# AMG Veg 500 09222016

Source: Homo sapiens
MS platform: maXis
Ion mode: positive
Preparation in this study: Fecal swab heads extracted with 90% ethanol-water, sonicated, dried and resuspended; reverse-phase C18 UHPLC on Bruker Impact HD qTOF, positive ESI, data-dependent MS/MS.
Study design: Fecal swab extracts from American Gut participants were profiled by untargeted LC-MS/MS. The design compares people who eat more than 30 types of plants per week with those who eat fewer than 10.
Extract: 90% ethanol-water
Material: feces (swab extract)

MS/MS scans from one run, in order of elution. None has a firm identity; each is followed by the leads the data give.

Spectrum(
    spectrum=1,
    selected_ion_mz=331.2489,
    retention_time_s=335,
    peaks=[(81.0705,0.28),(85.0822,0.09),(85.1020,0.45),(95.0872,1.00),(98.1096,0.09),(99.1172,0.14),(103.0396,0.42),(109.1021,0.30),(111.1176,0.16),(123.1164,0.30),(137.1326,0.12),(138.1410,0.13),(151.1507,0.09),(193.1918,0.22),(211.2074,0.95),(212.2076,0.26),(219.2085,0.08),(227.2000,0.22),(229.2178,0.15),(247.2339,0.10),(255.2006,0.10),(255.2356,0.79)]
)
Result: Likely formula C18H34O5 ([M+H]+, ion C18H35O5+). Estimated probability 0.86.
Fragment ions: 81.0705 C6H9+ | 85.1020 C6H13+ | 99.1172 C7H15+ | 103.0396 C4H7O3+ | 109.1021 C8H13+ | 111.1176 C8H15+ | 137.1326 C10H17+ | 211.2074 C14H27O+ | 229.2178 C14H29O2+

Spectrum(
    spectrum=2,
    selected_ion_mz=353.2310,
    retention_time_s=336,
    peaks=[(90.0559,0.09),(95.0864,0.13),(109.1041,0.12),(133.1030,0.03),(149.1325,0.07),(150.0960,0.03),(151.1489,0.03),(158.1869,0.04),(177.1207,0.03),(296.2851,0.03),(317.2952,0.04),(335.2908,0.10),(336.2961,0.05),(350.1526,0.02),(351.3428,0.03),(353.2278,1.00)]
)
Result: Low-mass fragments fit 151.1489 C11H19+, 149.1325 C11H17+, 95.0864 C7H11+, 90.0559 C3H8NO2+.

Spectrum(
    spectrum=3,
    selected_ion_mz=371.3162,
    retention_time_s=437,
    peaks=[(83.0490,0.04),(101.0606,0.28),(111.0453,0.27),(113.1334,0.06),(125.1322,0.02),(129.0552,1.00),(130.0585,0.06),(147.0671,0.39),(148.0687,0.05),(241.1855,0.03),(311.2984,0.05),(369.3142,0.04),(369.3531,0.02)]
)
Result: [M+H]+ of C22H42O4, probably Di(2-ethylhexyl) adipate, CCCCC(CC)COC(=O)CCCCC(=O)OCC(CC)CCCC. Class: Fatty Acyls. Estimated probability 0.71.
Structure candidates for C22H42O4 [M+H]+, most likely first: Di(2-ethylhexyl) adipate, CCCCC(CC)COC(=O)CCCCC(=O)OCC(CC)CCCC: 0.71 | bis(2,2,4-trimethylpentyl) hexanedioate, CC(C)CC(C)(C)COC(=O)CCCCC(=O)OCC(C)(C)CC(C)C: 0.05 | Dioctyl adipate, CCCCCCCCOC(=O)CCCCC(=O)OCCCCCCCC: 0.04 | something else: 0.20
Fragment ions: 101.0606 C5H9O2+ | 111.0453 C6H7O2+ | 113.1334 C8H17+ (piece *CC(CC)CCCC) | 129.0552 C6H9O3+

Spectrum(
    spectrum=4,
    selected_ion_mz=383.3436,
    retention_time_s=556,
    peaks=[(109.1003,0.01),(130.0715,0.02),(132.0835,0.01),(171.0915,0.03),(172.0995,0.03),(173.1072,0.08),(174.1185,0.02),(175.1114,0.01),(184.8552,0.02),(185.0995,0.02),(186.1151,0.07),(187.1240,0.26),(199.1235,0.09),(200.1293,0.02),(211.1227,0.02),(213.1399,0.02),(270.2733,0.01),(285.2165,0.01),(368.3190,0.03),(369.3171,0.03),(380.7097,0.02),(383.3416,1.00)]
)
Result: Best ion formula, uncertain: C26H43N2+. Estimated probability 0.82.
Fragment ions: 172.0995 C11H12N2+• | 173.1072 C11H13N2+ | 186.1151 C12H14N2+• | 187.1240 C12H15N2+ | 199.1235 C13H15N2+ | 213.1399 C14H17N2+ | 368.3190 C25H40N2+• | 383.3416 precursor

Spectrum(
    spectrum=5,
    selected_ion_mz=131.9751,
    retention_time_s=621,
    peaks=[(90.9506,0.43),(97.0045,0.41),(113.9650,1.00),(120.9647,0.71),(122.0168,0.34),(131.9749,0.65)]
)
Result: Likely inorganic or metal-containing ion. Estimated probability 0.80.

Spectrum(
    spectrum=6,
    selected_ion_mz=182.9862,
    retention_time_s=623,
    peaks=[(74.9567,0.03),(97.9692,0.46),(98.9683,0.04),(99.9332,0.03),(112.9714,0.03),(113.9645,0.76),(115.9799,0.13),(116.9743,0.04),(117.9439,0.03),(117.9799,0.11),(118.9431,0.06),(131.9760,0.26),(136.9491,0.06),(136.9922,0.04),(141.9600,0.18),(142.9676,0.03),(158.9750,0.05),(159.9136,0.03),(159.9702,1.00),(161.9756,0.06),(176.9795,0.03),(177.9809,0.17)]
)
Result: Likely inorganic or metal-containing ion. Estimated probability 0.80.

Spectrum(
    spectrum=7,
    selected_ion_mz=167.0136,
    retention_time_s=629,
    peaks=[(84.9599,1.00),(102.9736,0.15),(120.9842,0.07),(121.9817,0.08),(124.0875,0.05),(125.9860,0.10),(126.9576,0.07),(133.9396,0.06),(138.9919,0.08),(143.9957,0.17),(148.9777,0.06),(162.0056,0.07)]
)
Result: Likely inorganic or metal-containing ion. Estimated probability 0.80.

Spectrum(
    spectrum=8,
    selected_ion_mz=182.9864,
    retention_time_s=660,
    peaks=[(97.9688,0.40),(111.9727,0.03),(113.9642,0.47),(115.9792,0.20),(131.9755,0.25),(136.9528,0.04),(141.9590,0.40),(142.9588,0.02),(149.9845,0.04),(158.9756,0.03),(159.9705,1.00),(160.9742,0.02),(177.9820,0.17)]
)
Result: Likely inorganic or metal-containing ion. Estimated probability 0.80.

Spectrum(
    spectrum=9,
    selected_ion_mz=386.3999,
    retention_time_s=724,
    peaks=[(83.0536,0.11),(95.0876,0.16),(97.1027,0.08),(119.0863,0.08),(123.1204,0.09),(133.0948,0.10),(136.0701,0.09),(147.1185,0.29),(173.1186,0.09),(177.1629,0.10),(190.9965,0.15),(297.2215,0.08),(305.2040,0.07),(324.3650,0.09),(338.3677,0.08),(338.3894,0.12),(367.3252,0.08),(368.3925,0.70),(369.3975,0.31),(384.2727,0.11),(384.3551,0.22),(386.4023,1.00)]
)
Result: Best ion formula, uncertain: C24H52NO2+.

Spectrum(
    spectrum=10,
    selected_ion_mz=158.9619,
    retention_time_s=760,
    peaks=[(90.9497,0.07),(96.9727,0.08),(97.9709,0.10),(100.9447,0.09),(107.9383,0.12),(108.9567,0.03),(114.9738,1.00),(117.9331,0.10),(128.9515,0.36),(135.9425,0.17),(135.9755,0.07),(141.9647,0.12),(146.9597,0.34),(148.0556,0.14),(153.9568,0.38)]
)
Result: Likely inorganic or metal-containing ion. Estimated probability 0.80.

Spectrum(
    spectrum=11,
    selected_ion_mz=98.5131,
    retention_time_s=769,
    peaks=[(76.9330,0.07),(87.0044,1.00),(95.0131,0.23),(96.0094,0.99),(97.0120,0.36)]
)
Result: Not annotated.
